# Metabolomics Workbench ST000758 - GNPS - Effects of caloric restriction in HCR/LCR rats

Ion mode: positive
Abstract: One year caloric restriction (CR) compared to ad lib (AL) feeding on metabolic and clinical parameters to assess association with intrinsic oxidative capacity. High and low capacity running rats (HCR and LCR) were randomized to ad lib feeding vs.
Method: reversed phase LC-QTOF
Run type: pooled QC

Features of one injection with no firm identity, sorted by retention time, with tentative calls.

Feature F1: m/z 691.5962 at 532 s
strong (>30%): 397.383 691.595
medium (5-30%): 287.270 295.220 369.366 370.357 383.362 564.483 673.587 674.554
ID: Neutral losses: H2O to 673.587.

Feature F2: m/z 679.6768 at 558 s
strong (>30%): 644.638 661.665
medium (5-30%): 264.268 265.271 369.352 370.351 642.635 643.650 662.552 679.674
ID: Neutral losses: H2O to 661.665, H2O + NH3 to 644.638.

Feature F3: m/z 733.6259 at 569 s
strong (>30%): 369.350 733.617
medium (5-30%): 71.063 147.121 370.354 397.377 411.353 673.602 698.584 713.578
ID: No annotation.

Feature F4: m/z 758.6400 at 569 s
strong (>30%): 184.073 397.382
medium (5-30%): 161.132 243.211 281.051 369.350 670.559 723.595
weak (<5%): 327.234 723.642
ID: Ranked ion formulas (unconfirmed): C44H89NO6P+ (87% of fragment height). Assuming C44H89NO6P+: assigned ions: 670.559 C39H77NO5P+, 397.382 C29H49+, 369.350 C27H45+, 327.234 C22H31O2+, 243.211 C18H27+, 184.073 C5H15NO4P+, 161.132 C12H17+.

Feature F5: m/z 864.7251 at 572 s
strong (>30%): 551.501 591.496 [C35H68NaO5+] 847.734
medium (5-30%): 545.456 [C33H62NaO4+] 565.479 577.522 [C37H69O4+] 593.514 599.503
weak (<5%): 549.485 619.524
ID: Tentative composition C50H99NNaO8+. Another ion of the same compound would help confirm this. (p = 0.57)

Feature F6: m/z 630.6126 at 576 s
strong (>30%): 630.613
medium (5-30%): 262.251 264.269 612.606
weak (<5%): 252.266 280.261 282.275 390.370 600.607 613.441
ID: Neutral losses: H2O to 612.606. Ranked ion formulas (unconfirmed): C42H80NO2+ (69% of fragment height); C37H80N3O4+ (75% of fragment height). Assuming C42H80NO2+: peaks explained: 612.606 C42H78NO+, 600.607 C41H78NO+, 264.269 C18H34N+, 262.251 C18H32N+. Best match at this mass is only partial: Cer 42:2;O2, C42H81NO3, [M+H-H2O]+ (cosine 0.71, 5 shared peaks).

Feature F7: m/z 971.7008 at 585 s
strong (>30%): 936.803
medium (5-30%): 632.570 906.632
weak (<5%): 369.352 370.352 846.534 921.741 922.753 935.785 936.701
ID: Composition C63H96NaO6+; not identified further. Another ion of the same compound would help confirm this.

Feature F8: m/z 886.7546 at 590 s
strong (>30%): 575.501 [C37H67O4+] 869.715
medium (5-30%): 88.114 369.350 [C27H45+] 577.519 [C37H69O4+] 613.473 [C38H63NO5+•] 627.525 851.710 [C55H95O6+ loss of H2O + NH3]
weak (<5%): 551.498 608.559 [C38H74NO4+]
ID: Tentative composition C55H100NO7+.

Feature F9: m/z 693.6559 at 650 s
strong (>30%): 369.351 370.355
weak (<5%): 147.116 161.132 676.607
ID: Tentative composition C48H85O2+.

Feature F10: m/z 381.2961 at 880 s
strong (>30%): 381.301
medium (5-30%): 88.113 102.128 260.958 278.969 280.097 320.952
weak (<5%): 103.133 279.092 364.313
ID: Fragments with one fitting formula: 102.128 C6H16N+, 88.113 C5H14N+.

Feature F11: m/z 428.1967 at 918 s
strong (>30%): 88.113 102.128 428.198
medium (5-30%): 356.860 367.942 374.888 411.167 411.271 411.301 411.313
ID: Fragments with one fitting formula: 102.128 C6H16N+, 88.113 C5H14N+.

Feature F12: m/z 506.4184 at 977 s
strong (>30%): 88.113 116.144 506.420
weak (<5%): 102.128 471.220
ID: Ranked ion formulas (unconfirmed): C31H56NO4+ (85% of fragment height). Assuming C31H56NO4+: main product ions: 116.144 C7H18N+, 102.128 C6H16N+, 88.113 C5H14N+.

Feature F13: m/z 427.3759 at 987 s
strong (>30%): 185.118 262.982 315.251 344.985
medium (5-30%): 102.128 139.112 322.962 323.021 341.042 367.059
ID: Fragments with one fitting formula: 102.128 C6H16N+.

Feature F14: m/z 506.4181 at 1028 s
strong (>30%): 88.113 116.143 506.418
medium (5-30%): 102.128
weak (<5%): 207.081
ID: Ranked ion formulas (unconfirmed): C31H56NO4+ (94% of fragment height). Assuming C31H56NO4+: peaks explained: 116.143 C7H18N+, 102.128 C6H16N+, 88.113 C5H14N+.

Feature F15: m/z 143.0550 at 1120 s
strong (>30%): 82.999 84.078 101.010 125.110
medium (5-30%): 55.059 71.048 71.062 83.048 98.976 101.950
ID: Unknown.
